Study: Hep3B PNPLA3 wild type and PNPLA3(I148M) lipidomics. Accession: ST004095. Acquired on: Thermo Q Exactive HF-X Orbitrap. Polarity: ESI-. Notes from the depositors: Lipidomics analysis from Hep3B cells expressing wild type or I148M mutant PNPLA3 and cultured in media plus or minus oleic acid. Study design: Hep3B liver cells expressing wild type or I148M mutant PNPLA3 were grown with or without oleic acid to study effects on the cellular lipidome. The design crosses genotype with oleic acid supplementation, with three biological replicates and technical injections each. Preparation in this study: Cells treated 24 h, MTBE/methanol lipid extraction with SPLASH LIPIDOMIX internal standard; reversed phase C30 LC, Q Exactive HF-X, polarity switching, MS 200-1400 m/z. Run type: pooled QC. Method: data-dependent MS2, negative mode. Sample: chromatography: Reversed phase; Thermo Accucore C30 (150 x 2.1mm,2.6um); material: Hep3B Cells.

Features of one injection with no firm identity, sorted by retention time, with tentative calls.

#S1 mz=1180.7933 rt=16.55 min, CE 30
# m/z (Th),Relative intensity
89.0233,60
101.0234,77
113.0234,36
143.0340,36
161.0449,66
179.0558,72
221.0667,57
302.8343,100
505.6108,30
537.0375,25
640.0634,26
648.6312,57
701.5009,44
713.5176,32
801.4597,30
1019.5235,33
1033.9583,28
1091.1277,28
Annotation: Main product ions: 179.0558 C6H11O6-, 101.0234 C4H5O3-. Tentative composition C61H114NO20-.

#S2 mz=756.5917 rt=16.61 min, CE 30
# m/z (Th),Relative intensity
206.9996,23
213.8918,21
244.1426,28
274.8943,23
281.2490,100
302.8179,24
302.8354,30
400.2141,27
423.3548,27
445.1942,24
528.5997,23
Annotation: A weak lead: PE O-38:2, C43H84NO7P, [M-H]-.

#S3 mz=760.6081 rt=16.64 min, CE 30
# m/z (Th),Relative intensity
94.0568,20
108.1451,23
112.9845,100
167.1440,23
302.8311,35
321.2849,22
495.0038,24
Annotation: Tentative composition C44H83NNaO7-. This ion alone may not settle the call.

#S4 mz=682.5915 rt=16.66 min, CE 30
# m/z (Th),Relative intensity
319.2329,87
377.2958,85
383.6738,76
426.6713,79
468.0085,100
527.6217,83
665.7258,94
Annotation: Tentative composition C42H81ClNO3-. This ion alone may not settle the call. Much of the strong signal is not assigned to this ion.

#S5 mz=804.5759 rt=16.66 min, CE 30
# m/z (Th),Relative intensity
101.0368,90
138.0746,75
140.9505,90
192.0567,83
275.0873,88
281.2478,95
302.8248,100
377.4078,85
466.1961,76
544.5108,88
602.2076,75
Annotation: Composition C43H83NO10P-; not identified further.

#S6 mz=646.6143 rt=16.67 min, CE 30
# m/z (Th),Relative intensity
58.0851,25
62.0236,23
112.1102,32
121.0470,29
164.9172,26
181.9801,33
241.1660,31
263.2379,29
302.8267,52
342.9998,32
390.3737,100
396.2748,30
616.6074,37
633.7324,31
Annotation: Fragment formulas: 390.3737 C26H48NO-, 263.2379 C18H31O-. Likely the lipid Cer 42:2;O2 (C42H81NO3, [M-H]-). Much of the strong signal is not assigned to this ion.

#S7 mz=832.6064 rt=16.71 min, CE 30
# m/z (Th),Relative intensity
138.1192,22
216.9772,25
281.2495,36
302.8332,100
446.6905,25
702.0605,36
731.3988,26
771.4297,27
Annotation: Tentative composition C45H87NO10P-. Much of the strong signal is not assigned to this ion.

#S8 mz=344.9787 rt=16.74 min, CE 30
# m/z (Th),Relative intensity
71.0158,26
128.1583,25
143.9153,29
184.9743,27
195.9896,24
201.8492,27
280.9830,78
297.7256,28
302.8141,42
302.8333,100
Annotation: Likely inorganic or metal-containing ion.

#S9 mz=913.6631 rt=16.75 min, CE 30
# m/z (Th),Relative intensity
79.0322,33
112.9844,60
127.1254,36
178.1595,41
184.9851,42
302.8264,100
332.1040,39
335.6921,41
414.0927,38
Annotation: Tentative composition C48H95N2NaO10P-. This ion alone may not settle the call.

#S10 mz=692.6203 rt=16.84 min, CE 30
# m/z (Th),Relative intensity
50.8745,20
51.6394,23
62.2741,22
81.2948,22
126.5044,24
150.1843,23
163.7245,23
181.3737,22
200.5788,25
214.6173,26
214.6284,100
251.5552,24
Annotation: Composition C43H82NO5-; not identified further. This scan alone may not settle the call. Much of the strong signal is not assigned to this ion.

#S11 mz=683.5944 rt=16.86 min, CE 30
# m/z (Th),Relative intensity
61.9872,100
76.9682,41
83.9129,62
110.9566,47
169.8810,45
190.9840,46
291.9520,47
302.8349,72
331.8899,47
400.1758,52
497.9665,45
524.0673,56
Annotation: Likely inorganic or metal-containing ion.

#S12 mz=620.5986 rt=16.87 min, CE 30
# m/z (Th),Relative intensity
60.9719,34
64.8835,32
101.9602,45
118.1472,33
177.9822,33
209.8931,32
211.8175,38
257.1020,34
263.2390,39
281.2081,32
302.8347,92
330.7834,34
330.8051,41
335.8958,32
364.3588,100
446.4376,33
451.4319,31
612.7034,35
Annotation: A weak lead: Cer 40:1;O2, C40H79NO3, [M-H]-. Much of the strong signal is not assigned to this ion.

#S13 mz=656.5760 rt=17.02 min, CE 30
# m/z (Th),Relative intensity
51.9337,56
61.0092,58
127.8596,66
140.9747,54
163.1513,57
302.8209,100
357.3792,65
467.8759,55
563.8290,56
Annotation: Likely inorganic or metal-containing ion.

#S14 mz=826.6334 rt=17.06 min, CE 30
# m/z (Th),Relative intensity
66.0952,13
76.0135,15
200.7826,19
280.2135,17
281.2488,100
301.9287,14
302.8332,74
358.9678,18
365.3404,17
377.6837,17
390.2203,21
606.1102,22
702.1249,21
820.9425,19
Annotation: Assigned ions: 390.2203 C22H33NO3P-, 281.2488 C18H33O2-. Likely the lipid PE 42:2 (C47H90NO8P, [M-H]-). Much of the strong signal is not assigned to this ion.

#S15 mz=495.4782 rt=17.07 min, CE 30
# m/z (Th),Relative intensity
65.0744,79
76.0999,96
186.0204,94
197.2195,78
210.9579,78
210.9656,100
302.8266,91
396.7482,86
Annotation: Tentative composition C32H63O3-. Much of the strong signal is not assigned to this ion.
